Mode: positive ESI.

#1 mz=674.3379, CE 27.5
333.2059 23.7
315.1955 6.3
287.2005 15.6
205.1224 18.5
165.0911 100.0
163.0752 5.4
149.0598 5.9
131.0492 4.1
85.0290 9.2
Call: C32H52NO14+; most likely C32H48O14 as [M+NH4]+. No structure assigned. Confidence 0.78.
Peaks:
- m/z 333.2059 C20H29O4+
- m/z 315.1955 C20H27O3+
- m/z 287.2005 C19H27O2+
- m/z 205.1224 C13H17O2+
- m/z 165.0911 C10H13O2+
- m/z 163.0752 C10H11O2+
- m/z 149.0598 C9H9O2+
- m/z 131.0492 C9H7O+
- m/z 85.0290 C4H5O2+

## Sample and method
Source given for the study: Scutellaria barbata
Instrument: Q Exactive
Dataset: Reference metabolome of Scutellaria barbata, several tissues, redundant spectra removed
